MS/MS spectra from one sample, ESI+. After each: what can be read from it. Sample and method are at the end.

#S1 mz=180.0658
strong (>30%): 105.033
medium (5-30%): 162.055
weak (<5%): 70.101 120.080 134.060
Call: Mass differences fit H2O to 162.055, C2H5NO2 to 105.033. Assigned ions: 162.055 C9H8NO2+, 105.033 C7H5O+. Likely Hippuric acid, O=C(O)CNC(=O)c1ccccc1 (C9H9NO3, [M+H]+). Likely class: Benzene and substituted derivatives. Estimated probability 0.89. Elutes at 3.2 min.
Ranked candidates for C9H9NO3 [M+H]+: Hippuric acid, O=C(O)CNC(=O)c1ccccc1: 0.89; other: 0.11

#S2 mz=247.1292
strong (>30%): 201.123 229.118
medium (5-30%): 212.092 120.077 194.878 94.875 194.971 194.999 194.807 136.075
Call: Mass differences fit H2O to 229.118, CH2O2 to 201.123. Likely formula C10H18N2O5 ([M+H]+, ion C10H19N2O5+). A better scan would help confirm this. Estimated probability 0.72. Elutes at 3.5 min.

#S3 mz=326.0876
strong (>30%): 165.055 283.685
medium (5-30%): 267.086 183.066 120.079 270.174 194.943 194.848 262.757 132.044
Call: Tentative composition C14H16NO8+. A better scan would help confirm this. Elutes at 3.8 min.

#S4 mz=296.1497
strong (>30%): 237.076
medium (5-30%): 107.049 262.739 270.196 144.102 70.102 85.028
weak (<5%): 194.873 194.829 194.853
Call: Mass differences fit C3H9N to 237.076. Tentative composition C15H22NO5+. A better scan would help confirm this. Estimated probability 0.83. Elutes at 3.8 min.

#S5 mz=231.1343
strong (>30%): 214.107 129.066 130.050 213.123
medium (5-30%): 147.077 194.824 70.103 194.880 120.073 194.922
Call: Mass differences fit NH3 to 214.107, H2O to 213.123. Tentative composition C10H19N2O4+. A better scan would help confirm this. Estimated probability 0.86. Elutes at 3.8 min.
Ranked candidates for C10H18N2O4 [M+H]+: valerylglutamine, CCCCC(=O)NC(CCC(N)=O)C(=O)O: 0.09; isovalerylglutamine, CC(C)CC(=O)NC(CCC(N)=O)C(=O)O: 0.04; other: 0.87

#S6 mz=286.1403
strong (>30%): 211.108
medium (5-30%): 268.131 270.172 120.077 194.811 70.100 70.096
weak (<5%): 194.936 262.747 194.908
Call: Mass differences fit C2H5NO2 to 211.108. Likely formula C12H19N3O5 ([M+H]+, ion C12H20N3O5+). A better scan would help confirm this. Estimated probability 0.76. Elutes at 3.9 min.

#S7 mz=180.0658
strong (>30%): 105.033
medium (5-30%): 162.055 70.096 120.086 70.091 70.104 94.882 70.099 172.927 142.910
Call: Mass differences fit H2O to 162.055, C2H5NO2 to 105.033. Likely Hippuric acid, O=C(O)CNC(=O)c1ccccc1 (C9H9NO3, [M+H]+). A better scan would help confirm this. Estimated probability 0.74. Elutes at 4.1 min.
Ranked candidates for C9H9NO3 [M+H]+: Hippuric acid, O=C(O)CNC(=O)c1ccccc1: 0.74; other: 0.26

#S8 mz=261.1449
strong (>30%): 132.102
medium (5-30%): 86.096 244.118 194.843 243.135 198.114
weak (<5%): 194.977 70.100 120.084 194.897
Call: Mass differences fit NH3 to 244.118, C5H7NO3 to 132.102. Fragment formulas: 244.118 C11H18NO5+, 132.102 C6H14NO2+, 86.096 C5H12N+. Tentatively gamma-Glutamylleucine, CC(C)CC(NC(=O)CCC(N)C(=O)O)C(=O)O or a related isomer (C11H20N2O5, [M+H]+). Estimated probability 0.51. Elutes at 4.1 min.
Ranked candidates for C11H20N2O5 [M+H]+: gamma-Glutamylleucine, CC(C)CC(NC(=O)CCC(N)C(=O)O)C(=O)O: 0.36; gamma-Glu-Ile, CCC(C)C(NC(=O)CCC(N)C(=O)O)C(=O)O: 0.28; 2-[[(4S)-4-amino-4-carboxybutanoyl]amino]hexanoic acid, CCCCC(NC(=O)CCC(N)C(=O)O)C(=O)O: 0.05; other: 0.31

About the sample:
Sample origin: Homo sapiens
MS platform: LTQ Orbitrap
Sample: method: positive ionization, DDA, LTQ Orbitrap; material: urine; treatment: blueberry (Vaccinium corymbosum) supplement; time: 120 min
Data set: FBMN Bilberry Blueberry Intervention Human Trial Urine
